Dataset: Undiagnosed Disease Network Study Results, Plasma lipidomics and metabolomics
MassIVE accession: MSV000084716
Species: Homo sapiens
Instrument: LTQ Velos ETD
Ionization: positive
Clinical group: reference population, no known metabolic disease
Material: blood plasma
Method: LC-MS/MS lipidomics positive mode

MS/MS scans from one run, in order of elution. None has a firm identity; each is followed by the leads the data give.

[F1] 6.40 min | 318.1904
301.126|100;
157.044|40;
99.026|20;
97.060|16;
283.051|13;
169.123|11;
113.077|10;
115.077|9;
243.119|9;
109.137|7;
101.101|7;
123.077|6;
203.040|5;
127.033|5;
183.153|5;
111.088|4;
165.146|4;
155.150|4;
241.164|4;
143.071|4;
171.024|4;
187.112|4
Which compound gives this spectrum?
Composition C15H28NO6+; not identified further. A better scan would help confirm this. Some main peaks are unassigned, so the spectrum may be mixed.

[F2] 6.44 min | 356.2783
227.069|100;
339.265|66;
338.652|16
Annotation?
Best ion formula, uncertain: C20H38NO4+. A better scan would help confirm this. Some main peaks are unassigned, so the spectrum may be mixed.

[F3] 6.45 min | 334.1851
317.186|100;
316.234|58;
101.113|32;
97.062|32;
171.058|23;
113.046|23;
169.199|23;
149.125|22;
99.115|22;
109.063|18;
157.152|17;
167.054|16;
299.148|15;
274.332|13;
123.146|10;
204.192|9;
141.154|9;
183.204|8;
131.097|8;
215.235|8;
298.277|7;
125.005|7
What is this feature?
Composition C15H28NO7+; not identified further. A better scan would help confirm this. Some main peaks are unassigned, so the spectrum may be mixed.

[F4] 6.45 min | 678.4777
133.086|100 [C6H13O3+];
291.231|86 [C19H31O2+];
247.205|59 [C17H27O+];
165.091|23 [C10H13O2+];
177.112|22 [C8H17O4+];
121.065|18 [C8H9O+];
147.080|15 [C10H11O+];
131.070|9 [C6H11O3+];
273.221|9 [C19H29O+];
209.117|8 [C12H17O3+];
149.096|8 [C10H13O+];
191.107|6 [C12H15O2+];
163.111|5 [C11H15O+];
289.253|4 [C20H33O+];
335.257|4;
175.096|4;
193.122|3;
167.106|3;
123.080|3;
211.132|3;
221.139|3;
135.080|3
Best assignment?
[M+NH4]+ of C35H64O11; a weak lead is CCCCCCCCCc1ccc(OCCOCCOCCOCCOCCOCCOCCOCCOCCOCCO)cc1 or something close to it. Likely class: Phenol ethers. Estimated probability 0.53.
Chance of each structure for C35H64O11 [M+NH4]+: 0.34 CCCCCCCCCc1ccc(OCCOCCOCCOCCOCCOCCOCCOCCOCCOCCO)cc1; 0.06 CC(C)CC(C)CC(C)c1ccc(OCCOCCOCCOCCOCCOCCOCCOCCOCCOCCO)cc1; 0.06 CCC(C)CCC(CC)c1ccc(OCCOCCOCCOCCOCCOCCOCCOCCOCCOCCO)cc1; 0.04 CCCCCCC(C)(C)c1ccc(OCCOCCOCCOCCOCCOCCOCCOCCOCCOCCO)cc1; 0.03 CC(C)CCCCCCc1ccc(OCCOCCOCCOCCOCCOCCOCCOCCOCCOCCO)cc1; 0.47 not listed

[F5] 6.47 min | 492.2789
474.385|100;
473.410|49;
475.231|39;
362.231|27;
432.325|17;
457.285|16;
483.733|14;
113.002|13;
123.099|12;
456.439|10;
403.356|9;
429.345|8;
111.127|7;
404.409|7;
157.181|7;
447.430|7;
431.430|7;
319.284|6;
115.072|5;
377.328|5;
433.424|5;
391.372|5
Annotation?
Composition C23H42NO10+; not identified further. A better scan would help confirm this. Some main peaks are unassigned, so the spectrum may be mixed.

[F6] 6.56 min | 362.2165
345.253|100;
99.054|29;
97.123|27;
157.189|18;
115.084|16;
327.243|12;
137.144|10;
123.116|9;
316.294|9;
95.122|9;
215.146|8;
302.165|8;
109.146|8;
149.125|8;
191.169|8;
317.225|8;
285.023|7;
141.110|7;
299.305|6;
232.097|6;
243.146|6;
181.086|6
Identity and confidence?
Composition C17H32NO7+; not identified further. A better scan would help confirm this.

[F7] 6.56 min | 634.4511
133.086|100 [C6H13O3+];
291.231|84 [C19H31O2+];
247.205|58 [C17H27O+];
165.091|26 [C10H13O2+];
177.112|25 [C8H17O4+];
121.065|21 [C8H9O+];
147.080|13 [C10H11O+];
209.117|12 [C12H17O3+];
273.221|9 [C19H29O+];
149.096|7 [C10H13O+];
131.070|7 [C6H11O3+];
335.257|6 [C21H35O3+];
191.106|5 [C12H15O2+];
163.112|4 [C11H15O+];
221.139|4;
193.122|3;
289.252|3;
175.096|3;
167.106|3;
617.424|3;
235.133|3;
123.080|2
Annotation?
[M+NH4]+ of C33H60O10; best candidate, uncertain: Nonoxynol-9, CCCCCCCCCc1ccc(OCCOCCOCCOCCOCCOCCOCCOCCOCCO)cc1. Likely class: Phenol ethers. Estimated probability 0.52.
Chance of each structure for C33H60O10 [M+NH4]+: 0.52 Nonoxynol-9, CCCCCCCCCc1ccc(OCCOCCOCCOCCOCCOCCOCCOCCOCCO)cc1; 0.07 CCC(C)CCC(CC)c1ccc(OCCOCCOCCOCCOCCOCCOCCOCCOCCO)cc1; 0.06 CCC(C)CC(C)(CC)c1ccc(OCCOCCOCCOCCOCCOCCOCCOCCOCCO)cc1; 0.05 CCCCCCC(C)(C)c1ccc(OCCOCCOCCOCCOCCOCCOCCOCCOCCO)cc1; 0.30 not listed

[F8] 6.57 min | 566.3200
507.248|100 [C25H41NaO7P+ loss of C3H9N];
146.982|61 [C2H5NaO4P+];
383.255|28;
566.321|20 [precursor];
361.273|18 [C23H37O3+];
104.107|2
Best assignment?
Probably LPC 20:4, C28H50NO7P, as [M+Na]+. Estimated probability 0.89.
